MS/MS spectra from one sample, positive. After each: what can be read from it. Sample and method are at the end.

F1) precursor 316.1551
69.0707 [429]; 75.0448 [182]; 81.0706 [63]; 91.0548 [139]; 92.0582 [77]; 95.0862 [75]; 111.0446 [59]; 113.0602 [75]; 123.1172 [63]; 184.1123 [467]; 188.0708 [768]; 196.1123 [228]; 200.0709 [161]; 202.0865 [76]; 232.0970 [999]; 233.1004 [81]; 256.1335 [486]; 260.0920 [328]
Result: Fragments with one fitting formula: 123.1172 C9H15+, 113.0602 C6H9O2+, 111.0446 C6H7O2+, 95.0862 C7H11+, 91.0548 C7H7+. Formula: undetermined. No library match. Eluted at 41.0 min.

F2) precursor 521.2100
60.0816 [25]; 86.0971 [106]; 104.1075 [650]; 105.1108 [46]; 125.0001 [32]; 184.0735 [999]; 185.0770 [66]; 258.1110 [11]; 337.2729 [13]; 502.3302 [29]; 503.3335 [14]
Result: Fragments with one fitting formula: 104.1075 C5H14NO+, 86.0971 C5H12N+. Commonly read as 104.1075 (choline), though other structures fit. Formula: undetermined. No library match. Eluted at 41.1 min.

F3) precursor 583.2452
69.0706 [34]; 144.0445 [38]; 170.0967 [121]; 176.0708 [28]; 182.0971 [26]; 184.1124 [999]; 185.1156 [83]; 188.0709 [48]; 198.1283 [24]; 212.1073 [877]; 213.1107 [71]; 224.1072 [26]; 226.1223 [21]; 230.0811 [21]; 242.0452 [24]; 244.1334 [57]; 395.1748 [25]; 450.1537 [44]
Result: Fragments with one fitting formula: 170.0967 C12H12N+. Formula: undetermined. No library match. Eluted at 41.1 min.

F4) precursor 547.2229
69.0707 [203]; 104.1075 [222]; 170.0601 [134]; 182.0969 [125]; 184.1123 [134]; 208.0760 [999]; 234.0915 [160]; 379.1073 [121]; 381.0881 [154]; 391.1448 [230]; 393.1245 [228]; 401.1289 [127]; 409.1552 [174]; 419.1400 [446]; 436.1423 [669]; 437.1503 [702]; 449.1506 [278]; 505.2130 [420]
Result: Fragments with one fitting formula: 104.1075 C5H14NO+. Commonly read as 104.1075 (choline), though other structures fit. Formula: undetermined. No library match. Eluted at 41.1 min.

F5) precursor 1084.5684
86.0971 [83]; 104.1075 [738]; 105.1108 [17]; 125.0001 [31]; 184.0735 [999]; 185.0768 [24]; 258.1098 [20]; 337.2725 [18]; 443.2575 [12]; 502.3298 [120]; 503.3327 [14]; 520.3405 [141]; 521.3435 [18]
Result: Fragments with one fitting formula: 104.1075 C5H14NO+, 86.0971 C5H12N+. Commonly read as 104.1075 (choline), though other structures fit. Formula: undetermined. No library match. Eluted at 41.1 min.

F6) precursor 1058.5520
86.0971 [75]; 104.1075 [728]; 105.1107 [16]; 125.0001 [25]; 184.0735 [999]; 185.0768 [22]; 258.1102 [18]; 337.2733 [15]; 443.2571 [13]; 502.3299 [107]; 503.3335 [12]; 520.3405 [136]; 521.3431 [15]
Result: Fragments with one fitting formula: 104.1075 C5H14NO+, 86.0971 C5H12N+. Commonly read as 104.1075 (choline), though other structures fit. Formula: undetermined. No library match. Eluted at 41.2 min.

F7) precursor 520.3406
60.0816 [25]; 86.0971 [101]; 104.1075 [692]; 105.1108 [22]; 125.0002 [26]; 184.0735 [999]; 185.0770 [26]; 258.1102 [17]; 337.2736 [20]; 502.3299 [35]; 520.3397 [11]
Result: Fragments with one fitting formula: 104.1075 C5H14NO+, 86.0971 C5H12N+. Commonly read as 104.1075 (choline), though other structures fit. Formula: undetermined. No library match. Eluted at 41.2 min.

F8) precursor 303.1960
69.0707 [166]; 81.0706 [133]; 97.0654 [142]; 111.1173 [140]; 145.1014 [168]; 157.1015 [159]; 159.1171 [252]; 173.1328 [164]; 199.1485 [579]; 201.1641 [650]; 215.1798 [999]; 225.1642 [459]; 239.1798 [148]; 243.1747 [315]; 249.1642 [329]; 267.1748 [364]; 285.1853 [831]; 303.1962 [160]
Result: Fragments with one fitting formula: 173.1328 C13H17+, 159.1171 C12H15+, 157.1015 C12H13+, 145.1014 C11H13+, 111.1173 C8H15+, 97.0654 C6H9O+. Formula: undetermined. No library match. Eluted at 41.2 min.

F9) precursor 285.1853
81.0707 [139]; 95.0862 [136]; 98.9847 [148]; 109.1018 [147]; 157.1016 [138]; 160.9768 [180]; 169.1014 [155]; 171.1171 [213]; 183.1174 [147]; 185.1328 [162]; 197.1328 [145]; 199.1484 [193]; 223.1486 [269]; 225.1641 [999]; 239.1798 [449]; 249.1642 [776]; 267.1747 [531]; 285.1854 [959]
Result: Fragments with one fitting formula: 171.1171 C13H15+, 169.1014 C13H13+, 157.1016 C12H13+, 109.1018 C8H13+, 95.0862 C7H11+. Formula: undetermined. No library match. Eluted at 41.2 min.

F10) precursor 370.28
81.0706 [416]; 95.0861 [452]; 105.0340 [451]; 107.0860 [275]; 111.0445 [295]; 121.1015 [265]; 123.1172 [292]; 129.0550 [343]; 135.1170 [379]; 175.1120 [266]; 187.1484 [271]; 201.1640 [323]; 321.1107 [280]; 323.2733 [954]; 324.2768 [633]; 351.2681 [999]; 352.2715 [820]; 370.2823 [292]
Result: Fragments with one fitting formula: 135.1170 C10H15+, 129.0550 C6H9O3+, 123.1172 C9H15+, 121.1015 C9H13+, 111.0445 C6H7O2+, 107.0860 C8H11+, 95.0861 C7H11+. Formula: undetermined. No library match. Eluted at 41.2 min.

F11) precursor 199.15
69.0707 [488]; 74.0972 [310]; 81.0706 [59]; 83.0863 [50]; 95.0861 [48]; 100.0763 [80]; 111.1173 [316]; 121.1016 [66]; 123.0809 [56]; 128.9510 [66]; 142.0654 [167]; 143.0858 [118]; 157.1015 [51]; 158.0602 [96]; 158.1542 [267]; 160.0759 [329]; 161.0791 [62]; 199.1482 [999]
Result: Fragments with one fitting formula: 157.1015 C12H13+, 143.0858 C11H11+, 121.1016 C9H13+, 111.1173 C8H15+, 95.0861 C7H11+. Formula: undetermined. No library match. Eluted at 41.3 min.

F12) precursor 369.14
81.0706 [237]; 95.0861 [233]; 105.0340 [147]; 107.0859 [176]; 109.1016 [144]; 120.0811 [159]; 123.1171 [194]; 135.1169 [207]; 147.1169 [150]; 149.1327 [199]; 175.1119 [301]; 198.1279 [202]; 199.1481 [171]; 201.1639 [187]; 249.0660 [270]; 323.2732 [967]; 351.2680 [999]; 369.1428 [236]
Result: Fragments with one fitting formula: 149.1327 C11H17+, 147.1169 C11H15+, 135.1169 C10H15+, 123.1171 C9H15+, 120.0811 C8H10N+, 109.1016 C8H13+, 107.0859 C8H11+, 95.0861 C7H11+. Commonly read as 120.0811 (phenylalanine immonium), though other structures fit. Formula: undetermined. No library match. Eluted at 41.3 min.

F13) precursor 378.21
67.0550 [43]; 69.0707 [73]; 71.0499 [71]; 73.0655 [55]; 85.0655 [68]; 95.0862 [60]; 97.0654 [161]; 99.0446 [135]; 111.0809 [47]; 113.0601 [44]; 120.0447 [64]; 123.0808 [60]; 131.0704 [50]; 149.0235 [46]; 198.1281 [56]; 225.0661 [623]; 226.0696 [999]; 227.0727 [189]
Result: Fragments with one fitting formula: 131.0704 C6H11O3+, 123.0808 C8H11O+, 99.0446 C5H7O2+, 97.0654 C6H9O+, 95.0862 C7H11+. Formula: undetermined. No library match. Eluted at 41.3 min.

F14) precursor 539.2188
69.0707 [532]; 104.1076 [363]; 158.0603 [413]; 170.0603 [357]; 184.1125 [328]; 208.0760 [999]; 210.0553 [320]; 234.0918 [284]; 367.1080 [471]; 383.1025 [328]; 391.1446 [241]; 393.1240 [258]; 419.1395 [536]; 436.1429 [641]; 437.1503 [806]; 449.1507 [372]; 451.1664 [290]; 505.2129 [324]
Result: Fragments with one fitting formula: 104.1076 C5H14NO+. Commonly read as 104.1076 (choline), though other structures fit. Formula: undetermined. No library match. Eluted at 41.3 min.

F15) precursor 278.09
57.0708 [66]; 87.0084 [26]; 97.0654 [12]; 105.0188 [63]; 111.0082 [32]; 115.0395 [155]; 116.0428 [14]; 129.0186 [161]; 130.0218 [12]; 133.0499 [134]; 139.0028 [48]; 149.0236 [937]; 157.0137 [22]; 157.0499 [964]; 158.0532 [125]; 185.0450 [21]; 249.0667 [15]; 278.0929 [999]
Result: Fragments with one fitting formula: 157.0499 C7H9O4+, 133.0499 C5H9O4+, 129.0186 C5H5O4+, 115.0395 C5H7O3+, 105.0188 C3H5O4+. Formula: undetermined. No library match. Eluted at 41.3 min.

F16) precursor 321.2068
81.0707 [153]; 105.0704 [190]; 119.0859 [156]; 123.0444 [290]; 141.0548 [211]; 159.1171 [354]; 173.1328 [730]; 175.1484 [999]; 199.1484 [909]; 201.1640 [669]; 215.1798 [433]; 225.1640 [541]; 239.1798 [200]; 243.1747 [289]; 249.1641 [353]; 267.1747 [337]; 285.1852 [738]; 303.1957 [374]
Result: Fragments with one fitting formula: 173.1328 C13H17+, 159.1171 C12H15+, 141.0548 C7H9O3+, 123.0444 C7H7O2+, 119.0859 C9H11+, 105.0704 C8H9+. Formula: undetermined. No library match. Eluted at 41.3 min.

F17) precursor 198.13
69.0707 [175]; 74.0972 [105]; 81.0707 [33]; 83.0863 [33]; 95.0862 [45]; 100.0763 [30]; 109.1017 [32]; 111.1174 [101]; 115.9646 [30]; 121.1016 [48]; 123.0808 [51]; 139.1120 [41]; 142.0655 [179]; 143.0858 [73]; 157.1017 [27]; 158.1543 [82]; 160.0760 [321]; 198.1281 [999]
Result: Fragments with one fitting formula: 157.1017 C12H13+, 143.0858 C11H11+, 142.0655 C10H8N+, 121.1016 C9H13+, 111.1174 C8H15+, 109.1017 C8H13+, 95.0862 C7H11+. Formula: undetermined. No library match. Eluted at 41.3 min.

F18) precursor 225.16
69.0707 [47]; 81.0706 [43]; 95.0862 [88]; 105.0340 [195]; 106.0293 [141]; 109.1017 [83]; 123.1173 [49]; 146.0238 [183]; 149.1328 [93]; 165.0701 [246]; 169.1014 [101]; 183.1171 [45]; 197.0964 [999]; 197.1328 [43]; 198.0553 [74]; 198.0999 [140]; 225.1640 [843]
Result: Fragments with one fitting formula: 149.1328 C11H17+, 109.1017 C8H13+, 95.0862 C7H11+. Formula: undetermined. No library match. Eluted at 41.3 min.

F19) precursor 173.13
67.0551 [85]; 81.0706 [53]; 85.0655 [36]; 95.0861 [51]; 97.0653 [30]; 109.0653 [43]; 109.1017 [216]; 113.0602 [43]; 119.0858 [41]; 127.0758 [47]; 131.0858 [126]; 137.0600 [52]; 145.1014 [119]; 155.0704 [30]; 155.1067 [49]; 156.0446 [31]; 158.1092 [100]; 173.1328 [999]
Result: Fragments with one fitting formula: 127.0758 C7H11O2+, 113.0602 C6H9O2+, 109.1017 C8H13+, 97.0653 C6H9O+, 95.0861 C7H11+. Formula: undetermined. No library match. Eluted at 41.4 min.

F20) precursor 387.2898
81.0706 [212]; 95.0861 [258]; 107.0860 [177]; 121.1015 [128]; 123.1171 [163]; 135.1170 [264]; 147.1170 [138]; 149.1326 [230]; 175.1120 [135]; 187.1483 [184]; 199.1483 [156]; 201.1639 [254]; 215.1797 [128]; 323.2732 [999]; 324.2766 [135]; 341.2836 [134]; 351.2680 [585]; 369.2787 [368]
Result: Fragments with one fitting formula: 149.1326 C11H17+, 147.1170 C11H15+, 135.1170 C10H15+, 123.1171 C9H15+, 121.1015 C9H13+, 107.0860 C8H11+, 95.0861 C7H11+. Formula: undetermined. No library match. Eluted at 41.4 min.

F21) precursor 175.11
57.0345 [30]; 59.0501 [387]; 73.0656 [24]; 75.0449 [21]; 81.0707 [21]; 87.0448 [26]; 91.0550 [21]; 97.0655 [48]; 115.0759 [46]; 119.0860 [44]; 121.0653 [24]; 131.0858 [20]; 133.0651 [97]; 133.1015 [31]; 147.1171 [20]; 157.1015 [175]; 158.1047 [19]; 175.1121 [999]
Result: Fragments with one fitting formula: 133.1015 C10H13+, 131.0858 C10H11+, 119.0860 C9H11+, 115.0759 C6H11O2+, 97.0655 C6H9O+. Formula: undetermined. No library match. Eluted at 41.4 min.

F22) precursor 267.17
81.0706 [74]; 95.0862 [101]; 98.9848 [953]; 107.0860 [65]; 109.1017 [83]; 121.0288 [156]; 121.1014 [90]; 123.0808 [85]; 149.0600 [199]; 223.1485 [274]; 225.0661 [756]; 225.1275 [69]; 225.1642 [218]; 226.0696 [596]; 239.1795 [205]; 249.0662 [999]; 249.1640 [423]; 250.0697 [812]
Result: Fragments with one fitting formula: 123.0808 C8H11O+, 121.1014 C9H13+, 109.1017 C8H13+, 107.0860 C8H11+, 95.0862 C7H11+. Formula: undetermined. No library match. Eluted at 41.4 min.

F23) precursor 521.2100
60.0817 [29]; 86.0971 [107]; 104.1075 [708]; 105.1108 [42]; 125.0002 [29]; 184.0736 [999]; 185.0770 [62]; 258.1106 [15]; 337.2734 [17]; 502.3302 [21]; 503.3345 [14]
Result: Fragments with one fitting formula: 104.1075 C5H14NO+. Commonly read as 104.1075 (choline), though other structures fit. Formula: undetermined. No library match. Eluted at 41.4 min.

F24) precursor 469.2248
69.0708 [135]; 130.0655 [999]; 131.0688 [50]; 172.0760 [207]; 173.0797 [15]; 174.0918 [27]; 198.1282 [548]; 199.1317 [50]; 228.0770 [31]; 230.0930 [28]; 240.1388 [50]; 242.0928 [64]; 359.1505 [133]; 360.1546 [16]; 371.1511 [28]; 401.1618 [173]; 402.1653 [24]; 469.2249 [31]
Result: Fragments with one fitting formula: 130.0655 C9H8N+. Commonly read as 130.0655 (indole methylene), though other structures fit. Formula: undetermined. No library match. Eluted at 41.4 min.

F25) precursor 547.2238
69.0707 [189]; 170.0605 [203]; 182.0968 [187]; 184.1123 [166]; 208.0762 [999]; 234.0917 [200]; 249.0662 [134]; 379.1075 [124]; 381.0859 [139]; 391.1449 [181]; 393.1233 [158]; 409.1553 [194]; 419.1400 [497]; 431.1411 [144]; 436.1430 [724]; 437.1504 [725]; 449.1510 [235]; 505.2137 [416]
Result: Formula: undetermined. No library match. Eluted at 41.4 min.

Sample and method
Organism or sample type: Aspergillus terreus
Instrument: Q Exactive
Title: FAC-MS A terreus
